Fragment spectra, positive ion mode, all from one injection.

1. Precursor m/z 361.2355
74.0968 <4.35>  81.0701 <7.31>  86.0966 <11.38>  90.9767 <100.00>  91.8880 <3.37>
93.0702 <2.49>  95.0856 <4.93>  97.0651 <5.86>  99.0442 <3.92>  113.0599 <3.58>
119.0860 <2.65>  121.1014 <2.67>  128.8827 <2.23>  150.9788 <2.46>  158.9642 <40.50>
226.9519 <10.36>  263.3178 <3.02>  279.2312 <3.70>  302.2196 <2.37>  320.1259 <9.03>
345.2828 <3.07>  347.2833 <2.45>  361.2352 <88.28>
Fragments with one fitting formula: 97.0651 C6H9O+, 86.0966 C5H12N+, 81.0701 C6H9+. No formula scored well. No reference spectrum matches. tR 4.7 min.

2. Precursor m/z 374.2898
74.0966 <15.27>  81.0701 <32.93>(C6H9+)  90.9766 <19.25>  93.0700 <21.67>(C7H9+)  95.0855 <34.69>(C7H11+)
97.0647 <9.19>(C6H9O+)  101.0597 <9.31>(C5H9O2+)  107.0857 <23.30>(C8H11+)  109.1014 <32.57>(C8H13+)  119.0857 <15.43>(C9H11+)
121.1014 <33.54>(C9H13+)  123.1171 <8.54>(C9H15+)  131.0860 <12.84>(C10H11+)  133.1016 <16.25>(C10H13+)  135.1172 <30.93>(C10H15+)
145.1013 <10.61>(C11H13+)  147.1170 <27.98>(C11H15+)  149.1326 <28.03>(C11H17+)  159.1167 <8.92>(C12H15+)  161.1326 <24.68>(C12H17+)
163.1483 <16.80>(C12H19+)  175.1482 <20.95>(C13H19+)  187.1484 <11.49>(C14H19+)  189.1641 <15.39>(C14H21+)  203.1801 <8.99>(C15H23+)
215.1792 <13.15>  243.2102 <10.85>(C18H27+)  247.1692 <9.39>  249.1057 <9.04>  261.1853 <9.16>(C17H25O2+)
304.7073 <10.10>  311.2748 <15.31>  321.2578 <17.47>  339.2689 <37.48>  357.2792 <100.00>
358.2813 <13.67>
Tentative composition C20H40NO5+. (p = 0.80). tR 4.9 min.

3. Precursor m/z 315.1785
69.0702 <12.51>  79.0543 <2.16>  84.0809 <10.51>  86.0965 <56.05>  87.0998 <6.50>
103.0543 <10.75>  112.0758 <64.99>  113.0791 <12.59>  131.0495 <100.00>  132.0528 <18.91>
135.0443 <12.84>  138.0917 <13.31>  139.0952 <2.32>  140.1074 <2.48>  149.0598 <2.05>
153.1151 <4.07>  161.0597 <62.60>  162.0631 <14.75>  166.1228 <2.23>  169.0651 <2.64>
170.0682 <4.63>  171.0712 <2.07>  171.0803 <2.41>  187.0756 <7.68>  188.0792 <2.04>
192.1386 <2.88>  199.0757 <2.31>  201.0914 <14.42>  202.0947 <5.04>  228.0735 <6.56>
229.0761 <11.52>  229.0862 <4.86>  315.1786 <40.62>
Tentative composition C19H24NO3+. What was isolated is the M+1 isotope of that ion. (p = 0.70). tR 5.0 min.

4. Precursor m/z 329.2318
67.0547 <24.85>(C5H7+)  69.0703 <13.35>(C5H9+)  71.0860 <17.91>(C5H11+)  79.0546 <12.36>(C6H7+)  81.0700 <34.03>(C6H9+)
83.0859 <15.52>(C6H11+)  85.1014 <10.27>(C6H13+)  90.9768 <18.42>  93.0703 <10.88>(C7H9+)  95.0857 <46.14>(C7H11+)
97.0651 <12.12>(C6H9O+)  97.1013 <15.05>(C7H13+)  99.0805 <13.39>(C6H11O+)  107.0857 <19.20>(C8H11+)  109.1014 <39.33>(C8H13+)
111.0446 <10.33>(C6H7O2+)  111.0808 <10.02>(C7H11O+)  119.0858 <9.95>(C9H11+)  121.1013 <39.82>(C9H13+)  123.0808 <9.78>(C8H11O+)
123.1172 <14.95>(C9H15+)  133.1015 <14.06>(C10H13+)  135.1173 <29.64>(C10H15+)  137.0966 <21.36>(C9H13O+)  141.1282 <16.89>(C9H17O+)
145.1017 <15.10>(C11H13+)  147.1171 <13.70>(C11H15+)  151.1122 <9.77>(C10H15O+)  153.0915 <10.71>(C9H13O2+)  163.1120 <11.91>(C11H15O+)
169.1227 <15.39>(C10H17O2+)  201.1639 <53.66>(C15H21+)  203.1798 <15.05>(C15H23+)  219.1747 <32.54>(C15H23O+)  277.2163 <34.86>
295.2267 <100.00>
Tentative composition C18H33O5+. This scan alone may not settle the call. (p = 0.75). tR 5.0 min.

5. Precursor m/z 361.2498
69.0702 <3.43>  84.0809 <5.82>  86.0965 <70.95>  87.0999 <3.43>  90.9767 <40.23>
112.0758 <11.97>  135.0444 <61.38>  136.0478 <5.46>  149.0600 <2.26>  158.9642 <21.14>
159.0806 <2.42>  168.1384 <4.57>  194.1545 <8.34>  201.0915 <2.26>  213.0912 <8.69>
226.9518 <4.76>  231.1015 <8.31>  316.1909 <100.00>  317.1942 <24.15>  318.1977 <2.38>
Fragments with one fitting formula: 112.0758 C6H10NO+, 86.0965 C5H12N+, 84.0809 C5H10N+. Commonly read as 86.0965 (leucine or isoleucine immonium), though other structures fit. No formula scored well. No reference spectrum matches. tR 5.1 min.

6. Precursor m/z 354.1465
55.0549 <14.11>(C4H7+)  57.0705 <19.68>(C4H9+)  67.0547 <52.15>(C5H7+)  69.0704 <31.69>(C5H9+)  79.0545 <24.81>(C6H7+)
81.0700 <100.00>(C6H9+)  82.9452 <39.93>  83.0858 <18.16>(C6H11+)  90.9768 <57.53>  91.0545 <18.13>(C7H7+ benzyl/tropylium)
93.0701 <58.69>(C7H9+)  95.0856 <67.86>(C7H11+)  99.0807 <16.97>(C6H11O+)  103.0756 <26.60>(C5H11O2+)  105.0702 <25.00>(C8H9+)
105.9778 <14.40>  107.0859 <63.68>(C8H11+)  109.1015 <42.59>(C8H13+)  119.0860 <39.67>(C9H11+)  121.1017 <61.83>(C9H13+)
123.0810 <25.90>(C8H11O+)  123.1174 <22.33>(C9H15+)  133.1014 <28.15>(C10H13+)  135.1176 <50.99>(C10H15+)  137.1331 <17.92>(C10H17+)
145.1018 <17.73>(C11H13+)  147.1173 <25.30>(C11H15+)  159.1171 <28.38>(C12H15+)  163.1489 <17.73>(C12H19+)  173.1329 <22.63>(C13H17+)
175.1487 <22.12>(C13H19+)  243.2109 <21.70>  261.2216 <52.24>  287.1602 <58.60>  308.9004 <23.51>
354.1469 <25.25>(precursor)
Likely piperettine, O=C(CCCCC=Cc1ccc2c(c1)OCO2)N1CCCCC1 (C19H25NO3, [M+K]+). Likely class: Benzodioxoles. This ion alone may not settle the call. (p = 0.71). tR 5.1 min.

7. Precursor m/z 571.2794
57.9294 <3.06>  69.0703 <21.20>(C5H9+)  70.8852 <2.55>  82.8842 <2.91>  84.0810 <11.10>(C5H10N+)
86.0965 <14.36>(C5H12N+)  91.8883 <4.39>  95.0857 <4.82>(C7H11+)  112.0758 <100.00>(C6H10NO+)  113.0792 <5.47>
135.0446 <5.83>(C8H7O2+)  147.1852 <3.14>  164.1073 <4.25>(C10H14NO+)  175.0617 <3.15>  201.0553 <49.80>(C12H9O3+)
202.0589 <4.94>  227.0713 <4.06>(C14H11O3+)  269.7293 <3.64>  279.7326 <3.90>  286.1439 <30.52>(C17H20NO3+)
287.1472 <5.59>  298.3061 <3.20>  372.8756 <3.30>  394.1900 <3.74>  396.1176 <3.35>
444.1808 <8.03>(C27H26NO5+)  458.1985 <3.09>
Ion C34H39N2O6+, likely [M+H]+ of C34H38N2O6; structure open. Likely class: Benzodioxoles. (p = 0.97). tR 5.2 min.
Structure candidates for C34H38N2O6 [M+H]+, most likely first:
  O=C(C=CC1C(c2ccc3c(c2)OCO3)C(C=CC(=O)N2CCCCC2)C1c1ccc2c(c1)OCO2)N1CCCCC1 0.15
  Pipercyclobutanamide A(rel), O=C(C=CC1C(C=Cc2ccc3c(c2)OCO3)C(C(=O)N2CCCCC2)C1c1ccc2c(c1)OCO2)N1CCCCC1 0.11
  O=C(C=CC1C(c2ccc3c(c2)OCO3)C=CC(C(=O)N2CCCCC2)C1c1ccc2c(c1)OCO2)N1CCCCC1 0.09
  O=C(C1C(C=Cc2ccc3c(c2)OCO3)C(C=Cc2ccc3c(c2)OCO3)C1C(=O)N1CCCCC1)N1CCCCC1 0.04
  O=C(C1C=CC(c2ccc3c(c2)OCO3)C(C=Cc2ccc3c(c2)OCO3)C1C(=O)N1CCCCC1)N1CCCCC1 0.03
  something else 0.58

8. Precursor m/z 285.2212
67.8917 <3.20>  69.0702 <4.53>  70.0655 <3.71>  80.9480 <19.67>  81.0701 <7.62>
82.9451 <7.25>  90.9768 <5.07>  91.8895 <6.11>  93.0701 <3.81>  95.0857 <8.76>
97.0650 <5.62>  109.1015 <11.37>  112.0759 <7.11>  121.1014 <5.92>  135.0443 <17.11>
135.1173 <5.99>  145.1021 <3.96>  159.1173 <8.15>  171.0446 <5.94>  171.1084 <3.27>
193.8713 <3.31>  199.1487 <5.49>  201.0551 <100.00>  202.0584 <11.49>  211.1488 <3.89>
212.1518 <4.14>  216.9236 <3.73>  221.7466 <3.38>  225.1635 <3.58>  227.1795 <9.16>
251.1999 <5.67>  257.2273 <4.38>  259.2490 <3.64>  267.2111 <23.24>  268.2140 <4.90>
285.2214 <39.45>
Tentative composition C20H29O+. Much of the strong signal is not assigned to this ion. tR 5.4 min.

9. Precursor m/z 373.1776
64.9779 <6.02>  67.0547 <15.54>(C5H7+)  69.0703 <9.83>(C5H9+)  75.8726 <6.07>  81.0700 <10.81>(C6H9+)
83.0856 <14.76>(C6H11+)  90.0551 <9.22>  90.9767 <100.00>  95.0855 <30.57>(C7H11+)  97.1014 <10.20>(C7H13+)
107.0855 <7.61>(C8H11+)  109.1014 <22.17>(C8H13+)  113.9073 <6.32>  121.1014 <10.46>(C9H13+)  123.0444 <11.71>(C7H7O2+)
123.1171 <13.06>(C9H15+)  135.1171 <14.70>(C10H15+)  138.8623 <7.31>  149.0961 <11.49>(C10H13O+)  149.1334 <11.02>(C11H17+)
158.9642 <11.90>  179.0760 <6.70>  205.2435 <6.75>  220.9344 <10.14>  247.2054 <11.10>(C17H27O+)
265.2165 <14.62>(C17H29O2+)  275.2006 <14.81>(C18H27O2+ (loss of C2H3KO2))  279.9299 <7.31>  283.2900 <7.56>  285.1870 <7.62>
293.2114 <22.81>(C18H29O3+ (loss of C2HKO))  293.2472 <16.35>  298.8709 <7.04>  339.2534 <16.54>  354.2721 <9.14>
373.1776 <10.22>(precursor)
Ion C20H30KO4+, likely [M+K]+ of C20H30O4; structure open. This ion alone may not settle the call. (p = 0.91). tR 5.5 min.

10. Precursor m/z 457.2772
67.9670 <5.47>  69.0702 <12.00>(C5H9+)  81.0703 <8.15>(C6H9+)  83.0857 <7.28>(C6H11+)  89.0598 <13.17>(C4H9O2+)
90.9767 <11.23>  93.8732 <5.96>  95.0856 <11.29>(C7H11+)  98.9840 <10.46>  117.8679 <6.51>
124.0532 <6.15>  149.0965 <7.40>(C10H13O+)  155.0105 <7.62>  165.0912 <37.28>(C10H13O2+)  178.8054 <7.42>
259.7883 <7.23>  431.9953 <8.97>  457.2770 <100.00>(precursor)
Tentatively Bis[2-(2-butoxyethoxy)ethyl] hexandioate, CCCCOCCOCCOC(=O)CCCCC(=O)OCCOCCOCCCC (C22H42O8, [M+Na]+). This ion alone may not settle the call. (p = 0.66). tR 5.5 min.

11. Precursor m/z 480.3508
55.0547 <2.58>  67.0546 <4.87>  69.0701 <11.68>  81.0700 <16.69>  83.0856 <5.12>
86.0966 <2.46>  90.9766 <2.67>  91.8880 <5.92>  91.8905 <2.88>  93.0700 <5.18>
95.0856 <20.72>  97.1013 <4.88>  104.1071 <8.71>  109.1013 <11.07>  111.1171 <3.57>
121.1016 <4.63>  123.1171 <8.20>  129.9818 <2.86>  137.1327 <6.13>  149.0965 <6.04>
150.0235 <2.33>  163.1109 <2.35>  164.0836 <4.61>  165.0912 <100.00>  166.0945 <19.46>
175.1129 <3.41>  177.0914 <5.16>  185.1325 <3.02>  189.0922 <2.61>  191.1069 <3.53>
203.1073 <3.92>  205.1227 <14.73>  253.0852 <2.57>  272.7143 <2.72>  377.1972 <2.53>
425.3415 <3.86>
Formula candidates: C28H50NO3S+ (89% of fragment height). Top candidate: [M+H]+ of C28H49NO3S. Under C28H50NO3S+: peaks explained: 205.1227 C13H17O2+, 177.0914 C11H13O2+, 165.0912 C10H13O2+, 149.0965 C10H13O+, 137.1327 C10H17+, 123.1171 C9H15+, 121.1016 C9H13+, 109.1013 C8H13+, 104.1071 C5H14NO+, 97.1013 C7H13+, 95.0856 C7H11+, 93.0700 C7H9+, 83.0856 C6H11+, 81.0700 C6H9+, 69.0701 C5H9+, 67.0546 C5H7+. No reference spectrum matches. tR 5.5 min.

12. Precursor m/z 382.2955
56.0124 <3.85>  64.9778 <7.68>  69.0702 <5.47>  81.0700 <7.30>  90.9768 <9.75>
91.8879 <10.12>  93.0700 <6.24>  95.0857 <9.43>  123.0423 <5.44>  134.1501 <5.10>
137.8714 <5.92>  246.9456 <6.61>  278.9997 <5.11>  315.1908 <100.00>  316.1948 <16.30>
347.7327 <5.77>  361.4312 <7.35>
Tentative composition C22H40NO4+. Much of the strong signal is not assigned to this ion. tR 5.5 min.

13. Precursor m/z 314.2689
55.0547 <6.45>(C4H7+)  57.0703 <8.87>(C4H9+)  64.9778 <6.38>  67.0546 <13.54>(C5H7+)  69.0703 <17.86>(C5H9+)
71.0859 <8.81>(C5H11+)  81.0701 <45.65>(C6H9+)  83.0856 <12.22>(C6H11+)  86.0964 <7.91>  87.0440 <6.77>(C4H7O2+)
90.9767 <8.80>  91.0543 <13.32>(C7H7+)  95.0855 <59.81>(C7H11+)  97.0648 <6.98>(C6H9O+)  97.1013 <6.98>(C7H13+)
107.0855 <11.22>(C8H11+)  109.1013 <46.29>(C8H13+)  111.0807 <6.70>(C7H11O+)  119.0857 <11.65>(C9H11+)  121.1014 <21.34>(C9H13+)
123.0808 <6.26>(C8H11O+)  123.1172 <15.20>(C9H15+)  131.0864 <7.25>(C10H11+)  133.1009 <6.34>(C10H13+)  135.1173 <13.99>(C10H15+)
147.1171 <13.39>(C11H15+)  149.0598 <13.01>  149.1326 <13.40>(C11H17+)  150.0270 <7.10>  151.1121 <6.37>(C10H15O+)
159.1167 <7.82>(C12H15+)  161.1325 <10.56>(C12H17+)  243.2107 <9.29>(C18H27+ (loss of H9NO3))  261.2216 <27.54>(C18H29O+ (loss of 2 H2O + NH3))  279.2319 <100.00>(C18H31O2+ (loss of H2O + NH3))
280.2354 <14.76>
Ion C18H36NO3+, likely [M+NH4]+ of C18H32O3; structure open. (p = 0.94). tR 5.7 min.

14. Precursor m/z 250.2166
55.0184 <1.38>(C3H3O+)  55.0547 <3.02>(C4H7+)  59.0496 <0.88>(C3H7O+)  67.0546 <1.90>(C5H7+)  69.0702 <1.13>(C5H9+)
70.0654 <1.68>(C4H8N+)  72.0811 <5.19>(C4H10N+)  73.0651 <0.66>(C4H9O+)  76.9123 <0.80>  79.0544 <1.32>(C6H7+)
80.9480 <0.84>  81.0337 <6.20>(C5H5O+)  81.0700 <2.96>(C6H9+)  83.0492 <0.83>(C5H7O+)  83.0591 <0.62>
93.0699 <1.46>(C7H9+)  95.0492 <2.59>(C6H7O+)  95.0856 <3.78>(C7H11+)  97.1013 <3.19>(C7H13+)  98.0601 <8.59>(C5H8NO+)
103.9960 <0.68>  107.0856 <1.07>(C8H11+)  109.0649 <0.97>(C7H9O+)  109.1014 <1.15>(C8H13+)  119.0858 <1.34>(C9H11+)
121.1013 <1.42>(C9H13+)  122.9360 <0.79>  123.0803 <1.07>(C8H11O+)  124.0758 <1.03>(C7H10NO+)  133.1012 <0.66>(C10H13+)
151.1116 <0.69>(C10H15O+ (loss of C6H13N))  152.1072 <1.07>(C9H14NO+ (loss of C7H14))  161.1321 <0.99>(C12H17+ (loss of C4H11NO))  179.1062 <0.78>  179.1431 <1.87>(C12H19O+ (loss of C4H9N))
250.2166 <100.00>(precursor)
Probably FA 12:2 amide of pyrrolidine, C16H27NO, as [M+H]+. (p = 0.71). tR 5.8 min.

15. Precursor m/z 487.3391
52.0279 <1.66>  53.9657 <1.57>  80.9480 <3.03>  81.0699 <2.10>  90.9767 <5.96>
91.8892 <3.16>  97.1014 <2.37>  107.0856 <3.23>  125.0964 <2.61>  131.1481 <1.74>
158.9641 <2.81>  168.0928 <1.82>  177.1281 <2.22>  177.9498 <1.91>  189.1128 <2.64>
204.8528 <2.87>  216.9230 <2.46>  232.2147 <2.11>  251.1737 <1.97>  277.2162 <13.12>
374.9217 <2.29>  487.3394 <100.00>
Fragments with one fitting formula: 125.0964 C8H13O+, 107.0856 C8H11+, 97.1014 C7H13+, 81.0699 C6H9+. No formula scored well. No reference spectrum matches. tR 5.8 min.

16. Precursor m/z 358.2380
57.0704 <6.32>(C4H9+)  62.9821 <31.20>  67.0546 <15.31>(C5H7+)  69.0701 <7.50>(C5H9+)  74.0968 <12.55>(C4H12N+)
81.0700 <32.37>(C6H9+)  83.0856 <6.54>(C6H11+)  86.0965 <21.13>(C5H12N+)  90.9769 <7.63>  93.0700 <8.50>(C7H9+)
95.0857 <40.45>(C7H11+)  97.1013 <11.79>(C7H13+)  105.0336 <10.61>(C7H5O+)  107.0493 <13.15>(C7H7O+)  107.0856 <9.75>(C8H11+)
109.1013 <18.48>(C8H13+)  117.0794 <6.62>  121.1015 <13.11>(C9H13+)  123.1172 <8.09>(C9H15+)  125.0961 <8.81>(C8H13O+)
131.0496 <8.23>(C9H7O+)  135.0444 <100.00>(C8H7O2+)  135.1172 <18.97>(C10H15+)  136.0479 <9.08>  147.0803 <7.65>(C10H11O+)
149.1326 <13.15>(C11H17+)  161.0600 <12.13>(C10H9O2+)  161.1331 <6.42>(C12H17+)  163.0755 <20.53>(C10H11O2+)  191.0681 <6.49>
229.0807 <33.28>  263.2003 <6.36>(C17H27O2+ (loss of C5H5NO))  277.2170 <6.12>(C18H29O2+ (loss of C4H3NO))  285.1487 <14.26>(C18H21O3+ (loss of C4H11N))  341.2059 <9.38>
358.2379 <17.14>(precursor)
Ion C22H32NO3+, likely [M+H]+ of C22H31NO3; structure open. Likely class: Benzodioxoles. (p = 0.84). tR 5.8 min.
Structure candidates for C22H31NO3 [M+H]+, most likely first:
  Dihydroretrofractamide B, CC(C)CNC(=O)C=CC=CCCCCCCc1ccc2c(c1)OCO2 0.17
  something else 0.83
